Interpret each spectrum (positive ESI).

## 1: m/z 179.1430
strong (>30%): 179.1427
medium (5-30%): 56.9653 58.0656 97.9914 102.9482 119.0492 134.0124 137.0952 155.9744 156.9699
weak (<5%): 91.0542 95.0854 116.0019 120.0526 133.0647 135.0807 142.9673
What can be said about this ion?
Ion formula probably C12H19O+. This spectrum alone may not be enough to confirm it. It comes off at 2.0 min.

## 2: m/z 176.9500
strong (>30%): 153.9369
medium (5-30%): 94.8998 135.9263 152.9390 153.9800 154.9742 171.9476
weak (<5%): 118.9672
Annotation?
Likely inorganic or metal-containing ion. Estimated probability 0.80. It comes off at 6.0 min.

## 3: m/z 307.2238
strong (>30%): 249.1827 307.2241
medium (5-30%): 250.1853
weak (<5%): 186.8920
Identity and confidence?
Ion formula probably C17H32NaO3+. Estimated probability 0.54. It comes off at 2.4 min.
Assigned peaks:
  249.1827 = C14H26NaO2+
  307.2241 = C17H32NaO3+ precursor

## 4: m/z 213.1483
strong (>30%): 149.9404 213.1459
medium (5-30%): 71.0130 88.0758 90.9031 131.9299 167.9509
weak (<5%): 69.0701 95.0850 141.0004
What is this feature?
Likely inorganic or metal-containing ion. Estimated probability 0.80. It comes off at 2.2 min.

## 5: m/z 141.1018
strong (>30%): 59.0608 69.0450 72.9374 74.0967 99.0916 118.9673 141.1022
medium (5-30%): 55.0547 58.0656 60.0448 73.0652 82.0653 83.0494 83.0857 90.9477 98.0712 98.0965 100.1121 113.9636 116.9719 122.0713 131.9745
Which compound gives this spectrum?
C7H13N2O+; most likely C7H12N2O as [M+H]+. No structure assigned. Estimated probability 0.87. It comes off at 5.9 min.
Assigned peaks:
  55.0547 = C4H7+
  58.0656 = C3H8N+
  59.0608 = C2H7N2+
  60.0448 = C2H6NO+
  69.0450 = C3H5N2+
  73.0652 = C4H9O+
  74.0967 = C4H12N+
  82.0653 = C5H8N+
  83.0494 = C5H7O+
  83.0857 = C6H11+
  98.0965 = C6H12N+
  99.0916 = C5H11N2+
  141.1022 = C7H13N2O+ precursor

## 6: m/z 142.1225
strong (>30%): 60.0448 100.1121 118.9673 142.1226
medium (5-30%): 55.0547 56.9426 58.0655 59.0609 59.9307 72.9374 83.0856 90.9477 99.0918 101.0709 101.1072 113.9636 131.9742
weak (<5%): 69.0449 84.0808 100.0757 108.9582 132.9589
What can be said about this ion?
C8H16NO+; most likely C8H15NO as [M+H]+. No structure assigned. It comes off at 5.8 min.

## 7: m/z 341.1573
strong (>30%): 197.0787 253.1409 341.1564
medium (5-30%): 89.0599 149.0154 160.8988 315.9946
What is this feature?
Ion formula probably C15H26NaO7+. Estimated probability 0.54. It comes off at 2.0 min.
Assigned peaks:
  89.0599 = C4H9O2+
  197.0787 = C8H14NaO4+
  253.1409 = C12H22NaO4+
  341.1564 = C15H26NaO7+ precursor

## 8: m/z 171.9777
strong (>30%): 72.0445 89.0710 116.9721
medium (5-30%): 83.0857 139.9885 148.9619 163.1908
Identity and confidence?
No confident match or formula. It comes off at 4.0 min.

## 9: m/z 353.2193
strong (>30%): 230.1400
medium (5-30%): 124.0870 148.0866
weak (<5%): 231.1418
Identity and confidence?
No annotation. It comes off at 6.0 min.

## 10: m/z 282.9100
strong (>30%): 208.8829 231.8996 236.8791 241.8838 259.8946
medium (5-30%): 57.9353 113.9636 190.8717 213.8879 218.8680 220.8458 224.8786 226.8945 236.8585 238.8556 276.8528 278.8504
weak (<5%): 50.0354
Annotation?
Likely inorganic or metal-containing ion. Estimated probability 0.80. It comes off at 6.0 min.

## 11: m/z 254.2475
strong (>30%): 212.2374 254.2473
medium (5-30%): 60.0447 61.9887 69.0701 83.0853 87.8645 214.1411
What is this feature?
C16H32NO+; most likely C16H31NO as [M+H]+. No structure assigned. Estimated probability 0.83. It comes off at 5.7 min.
Assigned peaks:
  60.0447 = C2H6NO+
  69.0701 = C5H9+
  83.0853 = C6H11+
  212.2374 = C14H30N+
  254.2473 = C16H32NO+ precursor

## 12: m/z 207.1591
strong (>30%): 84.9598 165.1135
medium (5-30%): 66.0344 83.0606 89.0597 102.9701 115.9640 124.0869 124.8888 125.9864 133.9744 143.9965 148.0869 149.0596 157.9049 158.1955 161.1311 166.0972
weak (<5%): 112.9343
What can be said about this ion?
Ion formula probably C10H23O4+. This spectrum alone may not be enough to confirm it. Much of the strong signal is not assigned to this ion. It comes off at 2.1 min.

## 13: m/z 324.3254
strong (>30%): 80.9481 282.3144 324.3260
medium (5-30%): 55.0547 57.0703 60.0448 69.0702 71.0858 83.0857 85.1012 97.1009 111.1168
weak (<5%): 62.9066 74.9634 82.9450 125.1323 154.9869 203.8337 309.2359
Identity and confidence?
The ion is C21H42NO+. Estimated probability 1.00. It comes off at 5.9 min.
Assigned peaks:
  55.0547 = C4H7+
  57.0703 = C4H9+
  60.0448 = C2H6NO+
  69.0702 = C5H9+
  71.0858 = C5H11+
  83.0857 = C6H11+
  85.1012 = C6H13+
  97.1009 = C7H13+
  111.1168 = C8H15+
  125.1323 = C9H17+
  324.3260 = C21H42NO+ precursor

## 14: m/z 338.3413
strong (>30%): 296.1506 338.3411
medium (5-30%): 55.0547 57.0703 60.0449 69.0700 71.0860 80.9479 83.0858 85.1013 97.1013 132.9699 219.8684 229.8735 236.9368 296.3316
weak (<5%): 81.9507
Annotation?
The ion is C22H44NO+. Estimated probability 1.00. It comes off at 5.9 min.
Assigned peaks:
  55.0547 = C4H7+
  57.0703 = C4H9+
  60.0449 = C2H6NO+
  69.0700 = C5H9+
  71.0860 = C5H11+
  83.0858 = C6H11+
  85.1013 = C6H13+
  97.1013 = C7H13+
  296.3316 = C20H42N+
  338.3411 = C22H44NO+ precursor

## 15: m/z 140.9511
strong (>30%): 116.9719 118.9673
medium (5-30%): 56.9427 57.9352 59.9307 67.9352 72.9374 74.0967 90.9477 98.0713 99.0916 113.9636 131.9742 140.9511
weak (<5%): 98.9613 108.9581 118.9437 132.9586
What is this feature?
Likely inorganic or metal-containing ion. Estimated probability 0.80. It comes off at 5.9 min.

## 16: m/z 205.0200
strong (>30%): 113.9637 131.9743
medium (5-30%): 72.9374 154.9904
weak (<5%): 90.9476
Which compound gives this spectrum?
Likely inorganic or metal-containing ion. Estimated probability 0.80. It comes off at 2.2 min.

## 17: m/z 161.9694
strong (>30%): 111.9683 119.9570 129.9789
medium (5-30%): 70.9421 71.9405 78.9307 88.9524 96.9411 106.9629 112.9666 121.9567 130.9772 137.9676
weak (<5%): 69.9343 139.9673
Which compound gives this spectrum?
Likely inorganic or metal-containing ion. Estimated probability 0.80. It comes off at 6.0 min.

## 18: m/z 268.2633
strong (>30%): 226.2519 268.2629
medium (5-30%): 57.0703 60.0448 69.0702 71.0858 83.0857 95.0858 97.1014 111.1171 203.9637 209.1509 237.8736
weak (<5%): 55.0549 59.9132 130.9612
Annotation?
C17H34NO+; most likely C17H33NO as [M+H]+. No structure assigned. Estimated probability 0.76. It comes off at 2.4 min.
Assigned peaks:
  55.0549 = C4H7+
  57.0703 = C4H9+
  60.0448 = C2H6NO+
  69.0702 = C5H9+
  71.0858 = C5H11+
  83.0857 = C6H11+
  95.0858 = C7H11+
  97.1014 = C7H13+
  111.1171 = C8H15+
  268.2629 = C17H34NO+ precursor
Possible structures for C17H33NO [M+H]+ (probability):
  N-[(E)-pentadec-2-enyl]acetamide, CCCCCCCCCCCCC=CCNC(C)=O 26%
  something else 74%

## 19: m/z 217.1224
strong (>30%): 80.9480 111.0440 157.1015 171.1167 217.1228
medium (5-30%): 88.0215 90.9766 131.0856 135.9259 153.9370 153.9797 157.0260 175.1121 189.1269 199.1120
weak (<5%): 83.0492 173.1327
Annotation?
C14H17O2+; most likely C14H16O2 as [M+H]+. No structure assigned. It comes off at 2.4 min.

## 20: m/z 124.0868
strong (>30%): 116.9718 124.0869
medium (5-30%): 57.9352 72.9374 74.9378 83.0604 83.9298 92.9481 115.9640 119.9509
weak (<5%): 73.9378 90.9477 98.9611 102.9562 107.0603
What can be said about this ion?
Likely inorganic or metal-containing ion. Estimated probability 0.80. It comes off at 6.1 min.

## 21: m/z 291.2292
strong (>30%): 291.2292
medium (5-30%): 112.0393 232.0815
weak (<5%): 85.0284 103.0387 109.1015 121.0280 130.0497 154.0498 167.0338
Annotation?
The ion is C17H32NaO2+. Another ion of the same compound would help confirm this. It comes off at 2.6 min.

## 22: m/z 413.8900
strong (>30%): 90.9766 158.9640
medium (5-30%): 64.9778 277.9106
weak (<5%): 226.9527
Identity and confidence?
Likely inorganic or metal-containing ion. Estimated probability 0.80. It comes off at 5.8 min.

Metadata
MS platform: Q Exactive
Study design: Reference standards of bile acids and related lipids were analysed by LC-MS/MS to build a spectral library. Runs are individual standards, standard mixes, blanks and washes, so no biological comparison is designed.
Sample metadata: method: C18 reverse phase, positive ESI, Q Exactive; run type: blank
Project: ONR Primary Bile acids
Repository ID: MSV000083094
